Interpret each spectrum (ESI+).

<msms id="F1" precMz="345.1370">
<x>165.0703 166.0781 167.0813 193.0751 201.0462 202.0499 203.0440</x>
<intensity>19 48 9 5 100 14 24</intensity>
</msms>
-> Likely De(carboxymethoxy) cetirizine acetic acid, O=C(O)CN1CCN(C(c2ccccc2)c2ccc(Cl)cc2)CC1 (C19H21ClN2O2, [M+H]+). Confidence 0.78. Retention time: 270 s.
Ranked candidates for C19H21ClN2O2 [M+H]+: De(carboxymethoxy) cetirizine acetic acid, O=C(O)CN1CCN(C(c2ccccc2)c2ccc(Cl)cc2)CC1 (78%); other (22%)
Peak formulas, by exact mass: 165.0703 = C13H9+; 166.0781 = C13H10+•; 193.0751 = C13H9N2+; 201.0462 = C13H10Cl+

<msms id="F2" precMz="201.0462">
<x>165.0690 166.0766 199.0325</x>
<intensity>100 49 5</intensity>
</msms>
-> Composition C13H10Cl+; not identified further. This scan alone may not settle the call. Confidence 0.96. Retention time: 270 s.
Ranked candidates for C13H11ClO [M+H-H2O]+: 4-Chlorobenzhydrol, OC(c1ccccc1)c1ccc(Cl)cc1 (37%); (2-chlorophenyl)(phenyl)methanol, OC(c1ccccc1)c1ccccc1Cl (20%); other (43%)
Peak formulas, by exact mass: 165.0690 = C13H9+ (loss of HCl); 166.0766 = C13H10+•

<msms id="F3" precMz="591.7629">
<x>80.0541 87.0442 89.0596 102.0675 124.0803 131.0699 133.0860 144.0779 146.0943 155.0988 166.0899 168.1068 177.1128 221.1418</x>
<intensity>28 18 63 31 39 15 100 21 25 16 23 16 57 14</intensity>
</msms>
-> Fragments with one fitting formula: 131.0699 C6H11O3+, 89.0596 C4H9O2+, 87.0442 C4H7O2+. Possible markers: 89.0596 (polyethylene glycol unit). Retention time: 291 s.

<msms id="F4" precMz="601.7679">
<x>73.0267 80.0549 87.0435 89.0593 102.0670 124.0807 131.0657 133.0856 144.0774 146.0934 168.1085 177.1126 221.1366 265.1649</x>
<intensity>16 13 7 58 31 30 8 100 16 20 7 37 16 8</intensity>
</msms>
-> Fragments with one fitting formula: 89.0593 C4H9O2+, 87.0435 C4H7O2+. Possible markers: 89.0593 (polyethylene glycol unit). Retention time: 293 s.

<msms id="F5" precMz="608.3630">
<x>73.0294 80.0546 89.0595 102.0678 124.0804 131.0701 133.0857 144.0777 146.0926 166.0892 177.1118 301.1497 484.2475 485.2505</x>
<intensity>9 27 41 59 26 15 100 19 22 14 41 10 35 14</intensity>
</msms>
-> Fragments with one fitting formula: 146.0926 C5H12N3O2+, 131.0701 C6H11O3+, 89.0595 C4H9O2+. Possible markers: 89.0595 (polyethylene glycol unit). Retention time: 293 s.

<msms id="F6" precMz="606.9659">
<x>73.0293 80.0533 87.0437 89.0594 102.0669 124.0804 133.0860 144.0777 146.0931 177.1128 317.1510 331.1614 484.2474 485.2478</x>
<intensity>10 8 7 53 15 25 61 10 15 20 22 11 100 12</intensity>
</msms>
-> Fragments with one fitting formula: 89.0594 C4H9O2+, 87.0437 C4H7O2+. Possible markers: 89.0594 (polyethylene glycol unit). Retention time: 294 s.

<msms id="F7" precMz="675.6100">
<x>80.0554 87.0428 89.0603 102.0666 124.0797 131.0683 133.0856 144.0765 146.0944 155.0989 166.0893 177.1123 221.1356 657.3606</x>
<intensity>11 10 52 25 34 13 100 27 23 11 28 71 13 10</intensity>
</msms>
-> Fragments with one fitting formula: 144.0765 C5H10N3O2+. Retention time: 297 s.

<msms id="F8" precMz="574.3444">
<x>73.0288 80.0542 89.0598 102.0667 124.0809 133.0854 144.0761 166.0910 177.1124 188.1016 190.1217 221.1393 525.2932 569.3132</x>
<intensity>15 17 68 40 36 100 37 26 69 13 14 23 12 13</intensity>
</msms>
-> Fragments with one fitting formula: 144.0761 C5H10N3O2+, 89.0598 C4H9O2+, 73.0288 C3H5O2+. Possible markers: 89.0598 (polyethylene glycol unit). Retention time: 298 s.

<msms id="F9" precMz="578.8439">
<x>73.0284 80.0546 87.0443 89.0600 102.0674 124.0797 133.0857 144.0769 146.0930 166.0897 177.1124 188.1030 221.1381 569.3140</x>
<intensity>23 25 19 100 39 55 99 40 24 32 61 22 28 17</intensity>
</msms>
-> Fragments with one fitting formula: 144.0769 C5H10N3O2+, 89.0600 C4H9O2+, 87.0443 C4H7O2+, 73.0284 C3H5O2+. Possible markers: 89.0600 (polyethylene glycol unit). Retention time: 298 s.

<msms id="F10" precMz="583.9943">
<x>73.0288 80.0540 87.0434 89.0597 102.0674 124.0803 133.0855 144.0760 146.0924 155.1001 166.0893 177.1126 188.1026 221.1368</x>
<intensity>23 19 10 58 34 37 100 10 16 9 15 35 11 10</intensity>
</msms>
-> Fragments with one fitting formula: 146.0924 C5H12N3O2+, 89.0597 C4H9O2+, 73.0288 C3H5O2+. Possible markers: 89.0597 (polyethylene glycol unit). Retention time: 299 s.

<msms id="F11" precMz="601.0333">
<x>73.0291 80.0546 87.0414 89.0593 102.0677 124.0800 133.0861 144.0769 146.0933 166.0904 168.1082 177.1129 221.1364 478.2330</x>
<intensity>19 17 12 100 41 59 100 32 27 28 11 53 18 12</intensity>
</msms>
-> Fragments with one fitting formula: 144.0769 C5H10N3O2+, 89.0593 C4H9O2+. Possible markers: 89.0593 (polyethylene glycol unit). Retention time: 300 s.

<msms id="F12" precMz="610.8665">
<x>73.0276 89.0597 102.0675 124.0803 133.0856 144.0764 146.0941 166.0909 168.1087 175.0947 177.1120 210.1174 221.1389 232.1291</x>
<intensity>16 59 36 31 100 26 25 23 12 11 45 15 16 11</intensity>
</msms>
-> Fragments with one fitting formula: 144.0764 C5H10N3O2+, 89.0597 C4H9O2+. Possible markers: 89.0597 (polyethylene glycol unit). Retention time: 300 s.

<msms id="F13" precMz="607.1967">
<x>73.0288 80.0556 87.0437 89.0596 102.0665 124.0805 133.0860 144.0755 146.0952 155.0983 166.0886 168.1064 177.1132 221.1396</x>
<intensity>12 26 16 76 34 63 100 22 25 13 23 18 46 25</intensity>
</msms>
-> Fragments with one fitting formula: 102.0665 C3H8N3O+, 89.0596 C4H9O2+, 87.0437 C4H7O2+, 73.0288 C3H5O2+. Possible markers: 89.0596 (polyethylene glycol unit). Retention time: 300 s.

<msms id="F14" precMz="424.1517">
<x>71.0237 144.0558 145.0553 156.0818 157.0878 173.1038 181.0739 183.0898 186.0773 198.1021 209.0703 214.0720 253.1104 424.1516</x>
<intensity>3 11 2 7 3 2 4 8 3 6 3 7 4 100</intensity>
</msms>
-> Fragments with one fitting formula: 144.0558 C8H6N3+, 71.0237 C2H3N2O+. Retention time: 325 s.

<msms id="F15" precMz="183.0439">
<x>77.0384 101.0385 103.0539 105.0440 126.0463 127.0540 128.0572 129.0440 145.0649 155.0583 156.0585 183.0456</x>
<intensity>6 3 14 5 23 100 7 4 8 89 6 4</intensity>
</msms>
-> Probably not a sample metabolite as such: calcium adduct ion, CaC6H11N2O2+. Confidence 0.54. Retention time: 338 s.

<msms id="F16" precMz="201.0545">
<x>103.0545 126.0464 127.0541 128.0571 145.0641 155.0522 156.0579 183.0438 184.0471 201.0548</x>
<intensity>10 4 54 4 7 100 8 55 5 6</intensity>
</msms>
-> Likely formula C12H8O3 ([M+H]+, ion C12H9O3+). Confidence 0.82. Retention time: 339 s.
Peak formulas, by exact mass: 103.0545 = C8H7+ (loss of C4H2O3); 127.0541 = C10H7+ (loss of C2H2O3); 145.0641 = C10H9O+ (loss of C2O2); 183.0438 = C12H7O2+ (loss of H2O); 201.0548 = C12H9O3+ (precursor)

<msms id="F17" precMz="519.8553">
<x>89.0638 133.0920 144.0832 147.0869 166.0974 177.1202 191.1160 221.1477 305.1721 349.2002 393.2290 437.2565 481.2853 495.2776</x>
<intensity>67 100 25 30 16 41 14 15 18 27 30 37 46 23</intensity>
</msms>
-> Fragments with one fitting formula: 166.0974 C8H12N3O+. Retention time: 370 s.

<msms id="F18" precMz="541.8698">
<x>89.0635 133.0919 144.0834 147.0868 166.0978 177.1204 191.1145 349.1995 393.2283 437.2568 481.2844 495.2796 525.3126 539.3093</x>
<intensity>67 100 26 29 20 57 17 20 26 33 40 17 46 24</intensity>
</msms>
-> Fragments with one fitting formula: 166.0978 C8H12N3O+. Retention time: 370 s.

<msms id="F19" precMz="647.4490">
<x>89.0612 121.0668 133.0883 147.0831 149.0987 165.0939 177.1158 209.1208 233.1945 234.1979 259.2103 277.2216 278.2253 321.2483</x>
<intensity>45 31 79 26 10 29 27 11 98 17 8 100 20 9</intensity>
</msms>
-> Tentative composition C33H63N2O10+. Another ion of the same compound would help confirm this. Some main peaks are unassigned, so the spectrum may be mixed. Retention time: 397 s.

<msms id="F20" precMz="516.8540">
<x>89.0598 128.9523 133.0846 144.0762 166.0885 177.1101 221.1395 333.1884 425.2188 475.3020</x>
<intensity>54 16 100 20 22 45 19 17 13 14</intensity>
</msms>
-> Fragments with one fitting formula: 144.0762 C5H10N3O2+, 89.0598 C4H9O2+. Possible markers: 89.0598 (polyethylene glycol unit). Retention time: 438 s.

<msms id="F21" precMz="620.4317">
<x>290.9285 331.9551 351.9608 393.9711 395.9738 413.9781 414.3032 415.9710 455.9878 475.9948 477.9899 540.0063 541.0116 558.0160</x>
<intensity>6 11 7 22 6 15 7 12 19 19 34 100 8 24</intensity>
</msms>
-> Tentative composition C39H58NO5+. Another ion of the same compound would help confirm this. Some main peaks are unassigned, so the spectrum may be mixed. Retention time: 482 s.

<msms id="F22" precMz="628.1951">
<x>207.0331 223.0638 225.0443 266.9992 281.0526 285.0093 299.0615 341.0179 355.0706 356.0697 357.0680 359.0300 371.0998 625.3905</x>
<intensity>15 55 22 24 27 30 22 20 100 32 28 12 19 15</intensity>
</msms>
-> No annotation. Retention time: 529 s.

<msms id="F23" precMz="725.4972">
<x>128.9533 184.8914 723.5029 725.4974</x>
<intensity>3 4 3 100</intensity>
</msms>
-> Tentative composition C39H74KO9+. Another ion of the same compound would help confirm this. Retention time: 560 s.

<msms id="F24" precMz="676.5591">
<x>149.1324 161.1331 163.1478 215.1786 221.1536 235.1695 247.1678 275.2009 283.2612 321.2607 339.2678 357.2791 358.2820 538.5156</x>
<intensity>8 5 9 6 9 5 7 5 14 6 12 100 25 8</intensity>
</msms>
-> Likely formula C42H74O6 ([M+H]+, ion C42H75O6+). Likely class: Steroids and steroid derivatives. What was isolated is the M+1 isotope of that ion. Confidence 0.83. Retention time: 574 s.

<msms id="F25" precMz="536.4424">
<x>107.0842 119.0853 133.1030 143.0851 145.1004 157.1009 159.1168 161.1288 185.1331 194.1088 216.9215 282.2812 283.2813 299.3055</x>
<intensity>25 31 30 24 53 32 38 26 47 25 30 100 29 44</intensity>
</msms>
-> Fragments with one fitting formula: 159.1168 C12H15+, 157.1009 C12H13+, 143.0851 C11H11+, 119.0853 C9H11+. Retention time: 659 s.

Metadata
Species: Homo sapiens
Instrument: maXis
Preparation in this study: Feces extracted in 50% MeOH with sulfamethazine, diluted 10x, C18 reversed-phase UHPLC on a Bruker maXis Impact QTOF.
Extract: 50% methanol
Method: C18 RP-UHPLC, Bruker maXis Impact
Clinical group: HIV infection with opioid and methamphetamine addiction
Treatment: with buffer
Material: feces
Dataset: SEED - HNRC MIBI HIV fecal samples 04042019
Tags: CMI, SEED, HIV, fecal, Human
